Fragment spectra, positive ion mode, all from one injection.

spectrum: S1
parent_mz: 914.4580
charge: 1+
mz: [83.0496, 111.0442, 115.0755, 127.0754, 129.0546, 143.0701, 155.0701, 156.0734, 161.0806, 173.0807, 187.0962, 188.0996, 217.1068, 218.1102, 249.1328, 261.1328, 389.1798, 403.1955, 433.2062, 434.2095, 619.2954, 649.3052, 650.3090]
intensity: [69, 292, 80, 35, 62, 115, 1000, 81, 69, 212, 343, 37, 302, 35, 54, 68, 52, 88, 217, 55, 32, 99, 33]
ann: ["C5H7O+", "C6H7O2+", "C6H11O2+", null, "C6H9O3+", "C7H11O3+", null, null, "C7H13O4+", null, "C9H15O4+", null, "C10H17O5+", null, "C11H21O6+", "C12H21O6+", null, null, null, null, null, "C30H49O15+", null]
ID: C41H72NO21+; most likely C41H68O21 as [M+NH4]+. No structure assigned. tR 313 s.

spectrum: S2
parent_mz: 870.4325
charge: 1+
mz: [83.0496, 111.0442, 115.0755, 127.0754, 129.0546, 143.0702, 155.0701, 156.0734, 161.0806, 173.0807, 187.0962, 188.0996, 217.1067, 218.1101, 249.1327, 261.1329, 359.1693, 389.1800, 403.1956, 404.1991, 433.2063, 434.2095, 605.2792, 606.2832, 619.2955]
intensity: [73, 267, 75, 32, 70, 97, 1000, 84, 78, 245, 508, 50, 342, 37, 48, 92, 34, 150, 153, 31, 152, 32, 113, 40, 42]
ann: ["C5H7O+", "C6H7O2+", "C6H11O2+", null, "C6H9O3+", "C7H11O3+", null, null, "C7H13O4+", null, "C9H15O4+", null, "C10H17O5+", null, "C11H21O6+", "C12H21O6+", null, "C18H29O9+", null, null, null, null, "C28H45O14+", null, "C29H47O14+"]
ID: C39H68NO20+; most likely C39H64O20 as [M+NH4]+. No structure assigned. tR 313 s.
Chance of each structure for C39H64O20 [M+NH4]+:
COC(=O)CCCCC(=O)OCCOCCOC(=O)CCCCC(=O)OCCOCCOC(=O)CCCCC(=O)OCCOCCOC(=O)CCCCC(=O)OCCO (in silico) (0.13)
none of these (0.87)

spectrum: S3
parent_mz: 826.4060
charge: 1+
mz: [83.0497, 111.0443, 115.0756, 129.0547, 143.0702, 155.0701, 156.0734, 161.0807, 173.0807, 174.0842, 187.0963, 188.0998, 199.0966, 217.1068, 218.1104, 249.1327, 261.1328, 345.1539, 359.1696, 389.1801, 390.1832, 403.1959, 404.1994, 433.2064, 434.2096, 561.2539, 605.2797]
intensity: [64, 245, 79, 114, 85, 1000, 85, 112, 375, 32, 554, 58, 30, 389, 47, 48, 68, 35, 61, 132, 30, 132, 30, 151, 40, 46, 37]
ann: ["C5H7O+", "C6H7O2+", "C6H11O2+", "C6H9O3+", "C7H11O3+", null, null, "C7H13O4+", null, null, "C9H15O4+", null, null, "C10H17O5+", null, "C11H21O6+", "C12H21O6+", null, "C17H27O8+", "C18H29O9+", null, "C19H31O9+", null, null, null, "C26H41O13+", null]
ID: Tentative composition C37H64NO19+. This scan alone may not settle the call. tR 314 s.

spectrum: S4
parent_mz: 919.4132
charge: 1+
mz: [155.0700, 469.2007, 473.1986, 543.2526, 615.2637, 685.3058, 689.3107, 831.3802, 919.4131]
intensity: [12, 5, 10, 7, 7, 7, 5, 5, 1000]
ann: [null, null, null, "C28H40NaO9+", null, null, null, null, "precursor"]
ID: C41H68NaO21+; most likely C41H68O21 as [M+Na]+. No structure assigned. Another ion of the same compound would help confirm this. tR 314 s.

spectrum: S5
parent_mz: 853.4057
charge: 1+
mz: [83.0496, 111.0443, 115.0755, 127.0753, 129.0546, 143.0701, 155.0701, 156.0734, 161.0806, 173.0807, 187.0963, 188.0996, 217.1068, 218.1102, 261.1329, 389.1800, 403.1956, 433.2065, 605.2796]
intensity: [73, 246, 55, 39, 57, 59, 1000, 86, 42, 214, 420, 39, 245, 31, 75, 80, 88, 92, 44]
ann: ["C5H7O+", "C6H7O2+", "C6H11O2+", null, "C6H9O3+", "C7H11O3+", null, null, "C7H13O4+", null, "C9H15O4+", null, "C10H17O5+", null, "C12H21O6+", "C18H29O9+", null, null, "C28H45O14+"]
ID: Tentative composition C39H65O20+. tR 314 s.
Chance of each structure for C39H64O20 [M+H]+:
COC(=O)CCCCC(=O)OCCOCCOC(=O)CCCCC(=O)OCCOCCOC(=O)CCCCC(=O)OCCOCCOC(=O)CCCCC(=O)OCCO (in silico) (0.11)
none of these (0.89)

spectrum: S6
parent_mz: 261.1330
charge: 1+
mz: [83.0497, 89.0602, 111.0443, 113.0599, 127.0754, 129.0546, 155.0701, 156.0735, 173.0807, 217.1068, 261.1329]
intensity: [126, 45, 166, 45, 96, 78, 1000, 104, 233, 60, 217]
ann: ["C5H7O+", "C4H9O2+", "C6H7O2+", "C6H9O2+", "C7H11O2+", "C6H9O3+", null, null, null, "C10H17O5+ (loss of C2H4O)", "precursor"]
ID: Tentative composition C12H21O6+. Possibly formed in the source. tR 315 s.

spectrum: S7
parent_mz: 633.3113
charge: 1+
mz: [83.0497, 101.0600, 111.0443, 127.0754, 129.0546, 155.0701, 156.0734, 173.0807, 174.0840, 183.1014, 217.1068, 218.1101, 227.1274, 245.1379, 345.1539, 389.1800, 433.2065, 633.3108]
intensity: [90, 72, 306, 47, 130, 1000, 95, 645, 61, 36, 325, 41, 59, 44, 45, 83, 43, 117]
ann: ["C5H7O+", "C5H9O2+", "C6H7O2+", "C7H11O2+", "C6H9O3+", null, null, null, null, null, "C10H17O5+", null, "C12H19O4+", "C12H21O5+", "C16H25O8+", "C18H29O9+", "C20H33O10+", "precursor"]
ID: Tentative composition C30H49O14+. tR 317 s.

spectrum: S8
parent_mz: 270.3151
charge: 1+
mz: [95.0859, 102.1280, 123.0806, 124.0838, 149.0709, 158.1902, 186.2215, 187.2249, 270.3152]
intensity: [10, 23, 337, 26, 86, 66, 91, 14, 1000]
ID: Ion formula C18H40N+; adduct and structure open. tR 317 s.

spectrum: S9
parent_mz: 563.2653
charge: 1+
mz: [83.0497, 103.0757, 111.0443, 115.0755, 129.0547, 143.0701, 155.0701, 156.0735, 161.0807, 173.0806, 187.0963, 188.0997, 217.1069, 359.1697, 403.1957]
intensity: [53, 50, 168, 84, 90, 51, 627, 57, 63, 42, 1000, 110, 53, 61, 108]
ann: ["C5H7O+", "C5H11O2+", "C6H7O2+", "C6H11O2+", "C6H9O3+", "C7H11O3+", null, null, "C7H13O4+", null, "C9H15O4+", null, "C10H17O5+", "C17H27O8+", "C19H31O9+"]
ID: Tentative composition C26H43O13+. Another ion of the same compound would help confirm this. tR 318 s.

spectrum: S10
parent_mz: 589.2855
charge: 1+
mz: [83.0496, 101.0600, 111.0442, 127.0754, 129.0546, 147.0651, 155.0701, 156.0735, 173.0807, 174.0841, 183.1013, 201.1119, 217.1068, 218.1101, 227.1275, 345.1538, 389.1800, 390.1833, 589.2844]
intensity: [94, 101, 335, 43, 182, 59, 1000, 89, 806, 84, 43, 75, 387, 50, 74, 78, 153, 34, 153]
ann: ["C5H7O+", "C5H9O2+", "C6H7O2+", "C7H11O2+", "C6H9O3+", "C6H11O4+", null, null, null, null, "C10H15O3+", "C10H17O4+", "C10H17O5+", null, "C12H19O4+", "C16H25O8+", "C18H29O9+", null, "precursor"]
ID: Tentative composition C28H45O13+. tR 320 s.

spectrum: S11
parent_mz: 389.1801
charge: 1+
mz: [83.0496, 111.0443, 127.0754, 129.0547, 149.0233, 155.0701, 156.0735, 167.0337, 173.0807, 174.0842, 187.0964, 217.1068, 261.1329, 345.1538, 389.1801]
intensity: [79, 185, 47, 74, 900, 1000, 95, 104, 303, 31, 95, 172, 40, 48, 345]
ann: ["C5H7O+", "C6H7O2+", "C7H11O2+", "C6H9O3+", "C8H5O3+", null, null, "C8H7O4+", null, null, "C9H15O4+", "C10H17O5+", "C12H21O6+", "C16H25O8+ (loss of C2H4O)", "precursor"]
ID: Tentative composition C18H29O9+. Possibly formed in the source. tR 320 s.

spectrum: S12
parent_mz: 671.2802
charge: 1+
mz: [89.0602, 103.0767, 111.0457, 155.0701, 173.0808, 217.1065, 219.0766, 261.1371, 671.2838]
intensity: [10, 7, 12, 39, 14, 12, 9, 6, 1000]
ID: Fragments with one fitting formula: 111.0457 C6H7O2+, 89.0602 C4H9O2+. Formula: undetermined. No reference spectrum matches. tR 321 s.

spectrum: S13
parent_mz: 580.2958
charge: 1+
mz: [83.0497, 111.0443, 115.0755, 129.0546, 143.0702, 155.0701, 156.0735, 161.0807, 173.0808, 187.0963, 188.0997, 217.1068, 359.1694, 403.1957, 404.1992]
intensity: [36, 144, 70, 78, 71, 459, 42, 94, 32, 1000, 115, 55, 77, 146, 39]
ann: [null, "C6H7O2+", "C6H11O2+", "C6H9O3+", "C7H11O3+", null, null, "C7H13O4+", null, "C9H15O4+", null, "C10H17O5+", "C17H27O8+", "C19H31O9+", null]
ID: Tentative composition C26H46NO13+. This scan alone may not settle the call. tR 322 s.

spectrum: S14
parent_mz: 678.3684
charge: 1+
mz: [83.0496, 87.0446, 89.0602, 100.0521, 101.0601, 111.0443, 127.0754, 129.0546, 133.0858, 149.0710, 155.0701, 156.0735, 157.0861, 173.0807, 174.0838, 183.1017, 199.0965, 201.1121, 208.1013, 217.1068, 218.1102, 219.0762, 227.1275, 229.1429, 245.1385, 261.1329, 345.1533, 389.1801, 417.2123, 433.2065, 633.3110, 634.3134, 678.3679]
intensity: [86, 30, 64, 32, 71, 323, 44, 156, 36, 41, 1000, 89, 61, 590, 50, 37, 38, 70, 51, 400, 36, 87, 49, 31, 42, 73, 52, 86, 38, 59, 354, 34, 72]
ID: Mass differences fit C2H7N to 633.3110. Fragments with one fitting formula: 89.0602 C4H9O2+. Formula: undetermined. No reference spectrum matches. tR 322 s.

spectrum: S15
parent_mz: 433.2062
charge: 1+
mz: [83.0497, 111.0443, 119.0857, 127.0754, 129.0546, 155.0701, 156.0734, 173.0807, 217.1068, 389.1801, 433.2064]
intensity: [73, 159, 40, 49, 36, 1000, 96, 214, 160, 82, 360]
ann: ["C5H7O+", "C6H7O2+", "C9H11+", "C7H11O2+", null, null, null, null, "C10H17O5+", "C18H29O9+ (loss of C2H4O)", "precursor"]
ID: [M+H]+ of C20H32O10; best candidate, uncertain: 1,4,7,14,17,20-hexaoxacyclohexacosane-8,13,21,26-tetrone, O=C1CCCCC(=O)OCCOCCOC(=O)CCCCC(=O)OCCOCCO1. Class: Carboxylic acids and derivatives. tR 322 s.
Chance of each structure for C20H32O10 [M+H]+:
1,4,7,14,17,20-hexaoxacyclohexacosane-8,13,21,26-tetrone, O=C1CCCCC(=O)OCCOCCOC(=O)CCCCC(=O)OCCOCCO1 (0.67)
none of these (0.33)

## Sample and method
Organism or sample type: Homo sapiens
Acquired on: Q Exactive
Preparation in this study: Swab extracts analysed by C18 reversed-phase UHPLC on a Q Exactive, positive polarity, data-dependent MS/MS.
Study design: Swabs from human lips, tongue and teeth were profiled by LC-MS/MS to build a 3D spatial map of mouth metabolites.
Sample: method: C18 RP-UHPLC, Q Exactive, positive mode; material: mouth swab
Title: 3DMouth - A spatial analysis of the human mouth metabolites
Tags: Human, Swab, Mouth, Teeth
Repository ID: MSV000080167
